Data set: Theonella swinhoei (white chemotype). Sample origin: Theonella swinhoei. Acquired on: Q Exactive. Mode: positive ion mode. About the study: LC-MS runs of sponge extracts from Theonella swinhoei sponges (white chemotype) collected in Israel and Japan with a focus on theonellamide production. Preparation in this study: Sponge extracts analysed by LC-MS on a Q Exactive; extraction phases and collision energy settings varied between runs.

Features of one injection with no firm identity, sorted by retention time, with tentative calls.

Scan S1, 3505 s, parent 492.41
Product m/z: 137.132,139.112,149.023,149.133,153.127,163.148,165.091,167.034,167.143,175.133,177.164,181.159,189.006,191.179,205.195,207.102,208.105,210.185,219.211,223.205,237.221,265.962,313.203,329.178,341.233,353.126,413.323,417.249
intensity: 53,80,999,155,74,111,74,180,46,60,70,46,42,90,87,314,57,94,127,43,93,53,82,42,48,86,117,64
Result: Low-mass fragments fit 163.148 C12H19+, 149.133 C11H17+. No formula scored well. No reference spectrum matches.

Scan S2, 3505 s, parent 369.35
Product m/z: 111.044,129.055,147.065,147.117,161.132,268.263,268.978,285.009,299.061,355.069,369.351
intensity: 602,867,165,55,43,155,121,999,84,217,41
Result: Reads as siloxane background ion. Confidence 0.95.

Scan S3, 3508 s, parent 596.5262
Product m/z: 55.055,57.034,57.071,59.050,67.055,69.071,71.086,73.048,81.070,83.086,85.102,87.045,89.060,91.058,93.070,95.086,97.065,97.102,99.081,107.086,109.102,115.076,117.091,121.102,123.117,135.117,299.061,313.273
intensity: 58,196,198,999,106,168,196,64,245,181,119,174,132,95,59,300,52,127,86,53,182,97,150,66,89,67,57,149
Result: Low-mass fragments fit 135.117 C10H15+, 123.117 C9H15+, 121.102 C9H13+, 117.091 C6H13O2+, 115.076 C6H11O2+, 109.102 C8H13+, 107.086 C8H11+, 99.081 C6H11O+, 97.102 C7H13+, 97.065 C6H9O+, 95.086 C7H11+, 93.070 C7H9+, 89.060 C4H9O2+, 87.045 C4H7O2+, 85.102 C6H13+, 83.086 C6H11+, 81.070 C6H9+, 71.086 C5H11+, 69.071 C5H9+, 67.055 C5H7+, 59.050 C3H7O+, 57.034 C3H5O+. No formula scored well. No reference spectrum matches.

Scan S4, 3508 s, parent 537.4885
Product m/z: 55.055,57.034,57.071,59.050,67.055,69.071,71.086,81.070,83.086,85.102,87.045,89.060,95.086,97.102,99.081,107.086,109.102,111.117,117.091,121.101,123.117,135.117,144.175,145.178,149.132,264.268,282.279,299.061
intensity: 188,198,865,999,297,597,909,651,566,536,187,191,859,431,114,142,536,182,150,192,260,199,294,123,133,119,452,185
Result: Low-mass fragments fit 144.175 C9H22N+, 135.117 C10H15+, 123.117 C9H15+, 121.101 C9H13+, 117.091 C6H13O2+, 111.117 C8H15+, 109.102 C8H13+, 107.086 C8H11+, 99.081 C6H11O+, 97.102 C7H13+, 95.086 C7H11+, 89.060 C4H9O2+, 87.045 C4H7O2+, 85.102 C6H13+, 83.086 C6H11+, 81.070 C6H9+, 71.086 C5H11+, 69.071 C5H9+, 67.055 C5H7+, 59.050 C3H7O+, 57.071 C4H9+, 57.034 C3H5O+. No formula scored well. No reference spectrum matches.

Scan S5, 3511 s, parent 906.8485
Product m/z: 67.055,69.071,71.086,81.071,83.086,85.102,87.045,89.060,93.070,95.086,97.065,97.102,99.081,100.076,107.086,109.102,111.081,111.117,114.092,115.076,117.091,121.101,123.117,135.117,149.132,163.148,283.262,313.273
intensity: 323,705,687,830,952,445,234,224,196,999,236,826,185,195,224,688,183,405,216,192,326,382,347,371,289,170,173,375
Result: Low-mass fragments fit 149.132 C11H17+, 135.117 C10H15+, 123.117 C9H15+, 121.101 C9H13+, 117.091 C6H13O2+, 115.076 C6H11O2+, 114.092 C6H12NO+, 111.117 C8H15+, 111.081 C7H11O+, 109.102 C8H13+, 107.086 C8H11+, 100.076 C5H10NO+, 99.081 C6H11O+, 97.102 C7H13+, 97.065 C6H9O+, 95.086 C7H11+, 93.070 C7H9+, 89.060 C4H9O2+, 87.045 C4H7O2+, 85.102 C6H13+, 83.086 C6H11+, 81.071 C6H9+, 71.086 C5H11+, 69.071 C5H9+, 67.055 C5H7+. No formula scored well. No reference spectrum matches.

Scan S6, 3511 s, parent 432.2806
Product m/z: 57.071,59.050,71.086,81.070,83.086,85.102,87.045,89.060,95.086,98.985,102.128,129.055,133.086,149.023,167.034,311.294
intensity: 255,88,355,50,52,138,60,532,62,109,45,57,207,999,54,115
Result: Low-mass fragments fit 95.086 C7H11+, 89.060 C4H9O2+, 87.045 C4H7O2+, 85.102 C6H13+, 83.086 C6H11+, 81.070 C6H9+, 71.086 C5H11+, 59.050 C3H7O+, 57.071 C4H9+. No formula scored well. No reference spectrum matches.

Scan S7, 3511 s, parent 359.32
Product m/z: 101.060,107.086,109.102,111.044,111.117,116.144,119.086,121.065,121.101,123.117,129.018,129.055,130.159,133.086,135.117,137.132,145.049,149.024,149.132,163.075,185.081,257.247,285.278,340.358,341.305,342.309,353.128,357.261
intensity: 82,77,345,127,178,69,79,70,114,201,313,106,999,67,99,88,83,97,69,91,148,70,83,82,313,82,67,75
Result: Low-mass fragments fit 135.117 C10H15+, 133.086 C6H13O3+, 130.159 C8H20N+, 129.055 C6H9O3+, 123.117 C9H15+, 121.101 C9H13+, 121.065 C8H9O+, 119.086 C9H11+, 116.144 C7H18N+, 111.117 C8H15+, 111.044 C6H7O2+, 109.102 C8H13+, 107.086 C8H11+, 101.060 C5H9O2+. No formula scored well. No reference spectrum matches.

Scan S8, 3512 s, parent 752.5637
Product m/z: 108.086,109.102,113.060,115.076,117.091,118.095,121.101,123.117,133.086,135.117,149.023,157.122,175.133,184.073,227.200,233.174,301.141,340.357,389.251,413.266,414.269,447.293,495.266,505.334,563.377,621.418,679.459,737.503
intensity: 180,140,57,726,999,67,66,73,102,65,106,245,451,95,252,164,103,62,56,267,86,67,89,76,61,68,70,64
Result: Low-mass fragments fit 135.117 C10H15+, 123.117 C9H15+, 121.101 C9H13+, 117.091 C6H13O2+, 115.076 C6H11O2+, 113.060 C6H9O2+, 109.102 C8H13+. No formula scored well. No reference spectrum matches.
